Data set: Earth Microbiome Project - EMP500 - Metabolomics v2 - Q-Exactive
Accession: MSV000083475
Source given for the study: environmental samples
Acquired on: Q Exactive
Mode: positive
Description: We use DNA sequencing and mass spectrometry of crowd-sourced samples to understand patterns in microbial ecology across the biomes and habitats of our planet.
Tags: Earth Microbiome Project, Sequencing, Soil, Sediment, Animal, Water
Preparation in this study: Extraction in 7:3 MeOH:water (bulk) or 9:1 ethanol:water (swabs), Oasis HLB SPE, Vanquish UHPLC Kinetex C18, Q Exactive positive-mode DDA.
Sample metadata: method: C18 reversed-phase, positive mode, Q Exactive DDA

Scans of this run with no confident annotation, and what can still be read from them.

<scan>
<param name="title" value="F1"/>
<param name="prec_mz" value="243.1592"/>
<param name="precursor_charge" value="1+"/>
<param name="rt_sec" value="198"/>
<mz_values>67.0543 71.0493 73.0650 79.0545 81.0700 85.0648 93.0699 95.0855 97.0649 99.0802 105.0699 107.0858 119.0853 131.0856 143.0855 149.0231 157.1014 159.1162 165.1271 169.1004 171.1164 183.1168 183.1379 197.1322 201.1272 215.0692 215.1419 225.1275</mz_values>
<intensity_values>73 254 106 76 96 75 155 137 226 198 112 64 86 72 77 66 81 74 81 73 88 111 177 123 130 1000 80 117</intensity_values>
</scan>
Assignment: The ion is C13H23O4+. A better scan would help confirm this.

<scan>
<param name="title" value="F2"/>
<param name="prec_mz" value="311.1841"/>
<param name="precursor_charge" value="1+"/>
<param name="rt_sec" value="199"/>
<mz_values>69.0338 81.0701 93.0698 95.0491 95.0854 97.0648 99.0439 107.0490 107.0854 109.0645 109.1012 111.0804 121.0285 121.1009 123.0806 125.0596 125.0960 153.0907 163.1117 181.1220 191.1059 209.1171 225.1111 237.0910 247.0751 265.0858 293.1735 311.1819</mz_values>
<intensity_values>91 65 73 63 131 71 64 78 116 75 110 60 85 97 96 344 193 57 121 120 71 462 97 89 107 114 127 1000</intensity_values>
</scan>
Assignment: Losses from the precursor: H2O to 293.1735. Fragments with one fitting formula: 163.1117 C11H15O+, 125.0960 C8H13O+, 125.0596 C7H9O2+, 123.0806 C8H11O+, 111.0804 C7H11O+, 109.1012 C8H13+, 109.0645 C7H9O+, 107.0854 C8H11+, 107.0490 C7H7O+, 99.0439 C5H7O2+, 97.0648 C6H9O+, 95.0854 C7H11+, 95.0491 C6H7O+, 93.0698 C7H9+, 81.0701 C6H9+, 69.0338 C4H5O+. Formula: undetermined. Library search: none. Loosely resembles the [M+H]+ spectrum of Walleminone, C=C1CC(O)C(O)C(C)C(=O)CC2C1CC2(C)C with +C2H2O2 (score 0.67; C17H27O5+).

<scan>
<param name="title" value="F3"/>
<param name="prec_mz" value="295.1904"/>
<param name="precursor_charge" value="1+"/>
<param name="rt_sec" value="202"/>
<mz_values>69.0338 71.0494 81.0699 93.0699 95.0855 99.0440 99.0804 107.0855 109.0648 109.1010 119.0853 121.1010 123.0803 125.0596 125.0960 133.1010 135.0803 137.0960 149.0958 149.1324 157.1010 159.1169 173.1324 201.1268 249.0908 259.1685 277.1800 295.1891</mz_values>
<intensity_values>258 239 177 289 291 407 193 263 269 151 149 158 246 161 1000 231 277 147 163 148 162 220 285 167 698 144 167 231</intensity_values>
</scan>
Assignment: C17H27O4+; most likely C17H26O4 as [M+H]+. No structure assigned. (p = 0.79).
Fragment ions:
  69.0338 C4H5O+
  71.0494 C4H7O+
  81.0699 C6H9+
  93.0699 C7H9+
  95.0855 C7H11+
  99.0440 C5H7O2+
  99.0804 C6H11O+
  107.0855 C8H11+
  109.0648 C7H9O+
  109.1010 C8H13+
  119.0853 C9H11+
  123.0803 C8H11O+
  125.0596 C7H9O2+
  125.0960 C8H13O+
  135.0803 C9H11O+
  137.0960 C9H13O+
  149.0958 C10H13O+
  149.1324 C11H17+
  157.1010 C12H13+
  159.1169 C12H15+
  173.1324 C13H17+
  201.1268 C14H17O+ (C3H10O3 lost)
  259.1685 C17H23O2+ (2 H2O lost)
  277.1800 C17H25O3+ (H2O lost)
  295.1891 C17H27O4+ (precursor)

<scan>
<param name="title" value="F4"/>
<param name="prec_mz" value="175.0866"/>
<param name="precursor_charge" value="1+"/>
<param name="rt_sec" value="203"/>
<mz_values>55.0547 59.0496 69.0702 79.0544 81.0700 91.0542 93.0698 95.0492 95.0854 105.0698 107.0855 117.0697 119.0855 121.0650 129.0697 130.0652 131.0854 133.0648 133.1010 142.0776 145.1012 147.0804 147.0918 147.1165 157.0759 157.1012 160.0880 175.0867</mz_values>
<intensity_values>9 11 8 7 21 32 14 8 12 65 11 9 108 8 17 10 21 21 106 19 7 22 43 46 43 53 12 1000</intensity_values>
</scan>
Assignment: C10H11N2O+; most likely C10H10N2O as [M+H]+. No structure assigned. (p = 0.78).
Fragment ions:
  55.0547 C4H7+
  59.0496 C3H7O+
  79.0544 C6H7+ (C4H4N2O lost)
  81.0700 C6H9+ (C4H2N2O lost)
  91.0542 C7H7+ (C3H4N2O lost)
  93.0698 C7H9+ (C3H2N2O lost)
  95.0492 C6H7O+ (C4H4N2 lost)
  105.0698 C8H9+ (C2H2N2O lost)
  107.0855 C8H11+ (C2N2O lost)
  117.0697 C9H9+ (CH2N2O lost)
  119.0855 C9H11+ (CN2O lost)
  121.0650 C8H9O+ (C2H2N2 lost)
  130.0652 C9H8N+ (CH3NO lost)
  133.0648 C9H9O+ (CH2N2 lost)
  147.0918 C9H11N2+ (CO lost)
  157.0759 C10H9N2+ (H2O lost)
  175.0867 C10H11N2O+ (precursor)

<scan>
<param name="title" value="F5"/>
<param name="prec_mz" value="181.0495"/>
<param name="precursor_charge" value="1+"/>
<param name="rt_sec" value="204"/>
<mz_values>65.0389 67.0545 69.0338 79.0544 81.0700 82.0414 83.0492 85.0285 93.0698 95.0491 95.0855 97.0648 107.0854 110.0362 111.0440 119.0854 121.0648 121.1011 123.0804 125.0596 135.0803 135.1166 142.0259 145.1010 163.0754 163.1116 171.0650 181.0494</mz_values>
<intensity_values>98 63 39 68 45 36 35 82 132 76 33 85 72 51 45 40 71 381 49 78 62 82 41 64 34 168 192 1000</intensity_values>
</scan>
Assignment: The ion is C9H9O4+.

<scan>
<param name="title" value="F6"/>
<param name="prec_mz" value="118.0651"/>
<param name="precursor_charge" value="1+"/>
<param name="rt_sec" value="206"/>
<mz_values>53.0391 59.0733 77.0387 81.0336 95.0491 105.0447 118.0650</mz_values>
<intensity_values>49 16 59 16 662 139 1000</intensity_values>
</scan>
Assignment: Ion formula probably C8H8N+.

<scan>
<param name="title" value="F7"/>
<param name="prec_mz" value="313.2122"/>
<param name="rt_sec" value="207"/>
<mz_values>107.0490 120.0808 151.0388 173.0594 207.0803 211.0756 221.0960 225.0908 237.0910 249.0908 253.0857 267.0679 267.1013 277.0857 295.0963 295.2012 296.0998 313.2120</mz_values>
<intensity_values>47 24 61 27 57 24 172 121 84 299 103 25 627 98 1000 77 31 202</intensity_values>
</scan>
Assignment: Ion formula probably C16H29N2O4+. Another ion of the same compound would help confirm this. Some main peaks are unassigned, so the spectrum may be mixed.

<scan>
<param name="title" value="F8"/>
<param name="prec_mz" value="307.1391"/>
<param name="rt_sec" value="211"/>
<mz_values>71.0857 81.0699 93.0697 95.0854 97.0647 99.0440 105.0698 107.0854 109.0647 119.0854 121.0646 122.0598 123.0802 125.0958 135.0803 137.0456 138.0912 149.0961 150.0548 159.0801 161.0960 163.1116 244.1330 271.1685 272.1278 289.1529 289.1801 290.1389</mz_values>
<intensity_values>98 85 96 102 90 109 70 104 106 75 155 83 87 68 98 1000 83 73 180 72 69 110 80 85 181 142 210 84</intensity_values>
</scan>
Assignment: Fragments with one fitting formula: 138.0912 C8H12NO+, 137.0456 C5H5N4O+, 125.0958 C8H13O+, 123.0802 C8H11O+, 122.0598 C7H8NO+, 109.0647 C7H9O+, 107.0854 C8H11+, 105.0698 C8H9+, 99.0440 C5H7O2+, 97.0647 C6H9O+, 95.0854 C7H11+, 93.0697 C7H9+, 81.0699 C6H9+, 71.0857 C5H11+. Formula: undetermined. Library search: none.

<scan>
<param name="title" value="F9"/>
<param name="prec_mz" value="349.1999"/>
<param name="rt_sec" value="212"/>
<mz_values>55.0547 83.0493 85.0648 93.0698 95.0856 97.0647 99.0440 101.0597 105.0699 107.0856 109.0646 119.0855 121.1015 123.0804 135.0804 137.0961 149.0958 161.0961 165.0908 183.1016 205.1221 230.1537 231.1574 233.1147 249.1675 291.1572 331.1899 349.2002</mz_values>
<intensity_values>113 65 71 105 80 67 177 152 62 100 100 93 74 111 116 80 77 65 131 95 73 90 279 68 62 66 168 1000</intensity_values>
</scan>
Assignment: Ion formula probably C20H29O5+. A better scan would help confirm this. (p = 0.84).
Fragment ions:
  55.0547 C4H7+
  83.0493 C5H7O+
  85.0648 C5H9O+
  93.0698 C7H9+
  95.0856 C7H11+
  97.0647 C6H9O+
  99.0440 C5H7O2+
  101.0597 C5H9O2+
  105.0699 C8H9+
  107.0856 C8H11+
  109.0646 C7H9O+
  119.0855 C9H11+
  123.0804 C8H11O+
  135.0804 C9H11O+
  137.0961 C9H13O+
  149.0958 C10H13O+
  161.0961 C11H13O+
  165.0908 C10H13O2+
  183.1016 C10H15O3+
  205.1221 C13H17O2+
  331.1899 C20H27O4+ (H2O lost)
  349.2002 C20H29O5+ (precursor)

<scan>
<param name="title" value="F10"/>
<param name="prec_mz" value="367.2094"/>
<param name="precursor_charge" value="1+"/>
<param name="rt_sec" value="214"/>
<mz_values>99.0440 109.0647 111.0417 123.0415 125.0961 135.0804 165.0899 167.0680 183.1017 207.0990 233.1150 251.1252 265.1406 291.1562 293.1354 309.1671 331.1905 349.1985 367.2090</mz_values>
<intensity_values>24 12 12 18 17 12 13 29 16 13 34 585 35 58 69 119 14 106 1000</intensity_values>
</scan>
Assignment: C18H32NaO6+; most likely C18H32O6 as [M+Na]+. No structure assigned. (p = 0.87).
Fragment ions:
  99.0440 C5H7O2+
  167.0680 C7H12NaO3+
  233.1150 C12H18NaO3+
  251.1252 C12H20NaO4+
  265.1406 C13H22NaO4+
  291.1562 C15H24NaO4+ (C3H8O2 lost)
  293.1354 C14H22NaO5+ (C4H10O lost)
  309.1671 C15H26NaO5+ (C3H6O lost)
  349.1985 C18H30NaO5+ (H2O lost)
  367.2090 C18H32NaO6+ (precursor)

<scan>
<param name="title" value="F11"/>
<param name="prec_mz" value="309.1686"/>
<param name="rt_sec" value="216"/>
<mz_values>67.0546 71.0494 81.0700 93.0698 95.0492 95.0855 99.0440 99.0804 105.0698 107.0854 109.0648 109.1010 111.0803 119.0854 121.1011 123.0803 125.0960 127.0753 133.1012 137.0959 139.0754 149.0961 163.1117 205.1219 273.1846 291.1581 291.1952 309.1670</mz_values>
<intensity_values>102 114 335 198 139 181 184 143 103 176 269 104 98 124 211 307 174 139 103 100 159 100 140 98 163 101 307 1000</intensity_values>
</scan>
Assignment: Losses from the precursor: H2O to 291.1581, C6H10O4 to 163.1117. Fragments with one fitting formula: 163.1117 C11H15O+, 149.0961 C10H13O+, 139.0754 C8H11O2+, 137.0959 C9H13O+, 127.0753 C7H11O2+, 125.0960 C8H13O+, 123.0803 C8H11O+, 119.0854 C9H11+, 111.0803 C7H11O+, 109.1010 C8H13+, 109.0648 C7H9O+, 107.0854 C8H11+, 105.0698 C8H9+, 99.0804 C6H11O+, 99.0440 C5H7O2+, 95.0855 C7H11+, 95.0492 C6H7O+, 93.0698 C7H9+, 81.0700 C6H9+, 71.0494 C4H7O+, 67.0546 C5H7+. Formula: undetermined. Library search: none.

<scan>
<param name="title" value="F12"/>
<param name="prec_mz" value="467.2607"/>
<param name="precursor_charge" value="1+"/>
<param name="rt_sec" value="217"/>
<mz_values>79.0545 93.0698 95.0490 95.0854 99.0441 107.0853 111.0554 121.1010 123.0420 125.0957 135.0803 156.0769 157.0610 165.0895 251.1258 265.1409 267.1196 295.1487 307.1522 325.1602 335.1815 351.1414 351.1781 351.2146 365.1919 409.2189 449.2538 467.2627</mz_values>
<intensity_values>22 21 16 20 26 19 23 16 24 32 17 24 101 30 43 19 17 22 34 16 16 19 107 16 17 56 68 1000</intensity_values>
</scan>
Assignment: C23H40NaO8+; most likely C23H40O8 as [M+Na]+. No structure assigned. A better scan would help confirm this. (p = 0.78).
Fragment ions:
  79.0545 C6H7+
  93.0698 C7H9+
  95.0490 C6H7O+
  95.0854 C7H11+
  99.0441 C5H7O2+
  107.0853 C8H11+
  123.0420 C5H8NaO2+
  125.0957 C8H13O+
  135.0803 C9H11O+
  165.0895 C8H14NaO2+
  251.1258 C12H20NaO4+
  265.1409 C13H22NaO4+
  267.1196 C12H20NaO5+
  307.1522 C15H24NaO5+
  351.1414 C16H24NaO7+
  351.1781 C17H28NaO6+
  351.2146 C18H32NaO5+
  409.2189 C20H34NaO7+ (C3H6O lost)
  467.2627 C23H40NaO8+ (precursor)

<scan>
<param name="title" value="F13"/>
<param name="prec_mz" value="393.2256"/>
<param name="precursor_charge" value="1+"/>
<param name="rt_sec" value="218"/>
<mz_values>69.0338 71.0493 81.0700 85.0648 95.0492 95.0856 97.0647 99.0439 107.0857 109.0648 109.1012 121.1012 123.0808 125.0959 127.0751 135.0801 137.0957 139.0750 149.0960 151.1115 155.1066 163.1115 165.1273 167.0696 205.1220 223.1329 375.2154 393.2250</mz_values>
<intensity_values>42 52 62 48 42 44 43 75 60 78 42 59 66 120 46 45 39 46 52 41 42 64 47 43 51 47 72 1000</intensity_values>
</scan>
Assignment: C20H34NaO6+; most likely C20H34O6 as [M+Na]+. No structure assigned. (p = 0.76).
Fragment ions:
  69.0338 C4H5O+
  71.0493 C4H7O+
  81.0700 C6H9+
  85.0648 C5H9O+
  95.0492 C6H7O+
  95.0856 C7H11+
  97.0647 C6H9O+
  99.0439 C5H7O2+
  107.0857 C8H11+
  109.0648 C7H9O+
  109.1012 C8H13+
  123.0808 C8H11O+
  125.0959 C8H13O+
  127.0751 C7H11O2+
  135.0801 C9H11O+
  137.0957 C9H13O+
  139.0750 C8H11O2+
  149.0960 C10H13O+
  151.1115 C10H15O+
  155.1066 C9H15O2+
  163.1115 C11H15O+
  165.1273 C11H17O+
  167.0696 C9H11O3+
  205.1220 C13H17O2+
  223.1329 C13H19O3+
  393.2250 C20H34NaO6+ (precursor)

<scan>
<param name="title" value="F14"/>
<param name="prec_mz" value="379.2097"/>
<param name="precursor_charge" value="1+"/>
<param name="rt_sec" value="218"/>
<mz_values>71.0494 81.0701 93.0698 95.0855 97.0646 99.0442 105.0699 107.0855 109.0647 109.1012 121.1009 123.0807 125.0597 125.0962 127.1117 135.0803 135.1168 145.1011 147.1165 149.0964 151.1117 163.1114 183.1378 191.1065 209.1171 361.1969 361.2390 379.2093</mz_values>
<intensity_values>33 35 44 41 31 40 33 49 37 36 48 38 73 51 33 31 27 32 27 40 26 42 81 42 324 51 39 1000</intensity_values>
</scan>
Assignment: Ion formula probably C19H32NaO6+. Another ion of the same compound would help confirm this. (p = 0.55).
Fragment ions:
  71.0494 C4H7O+
  81.0701 C6H9+
  93.0698 C7H9+
  95.0855 C7H11+
  97.0646 C6H9O+
  99.0442 C5H7O2+
  105.0699 C8H9+
  107.0855 C8H11+
  109.0647 C7H9O+
  109.1012 C8H13+
  123.0807 C8H11O+
  125.0597 C7H9O2+
  125.0962 C8H13O+
  127.1117 C8H15O+
  135.0803 C9H11O+
  135.1168 C10H15+
  147.1165 C11H15+
  149.0964 C10H13O+
  151.1117 C10H15O+
  163.1114 C11H15O+
  183.1378 C11H19O2+
  191.1065 C12H15O2+
  209.1171 C12H17O3+
  379.2093 C19H32NaO6+ (precursor)

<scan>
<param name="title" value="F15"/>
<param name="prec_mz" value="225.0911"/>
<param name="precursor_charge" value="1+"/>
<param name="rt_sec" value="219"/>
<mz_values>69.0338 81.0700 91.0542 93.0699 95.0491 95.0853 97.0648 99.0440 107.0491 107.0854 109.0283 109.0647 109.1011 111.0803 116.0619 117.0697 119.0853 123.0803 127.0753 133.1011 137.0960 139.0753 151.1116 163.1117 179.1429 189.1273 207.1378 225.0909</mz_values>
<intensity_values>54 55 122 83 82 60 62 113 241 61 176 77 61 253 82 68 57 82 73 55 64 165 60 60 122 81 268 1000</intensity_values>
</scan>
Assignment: C15H13O2+; most likely C15H12O2 as [M+H]+. No structure assigned.
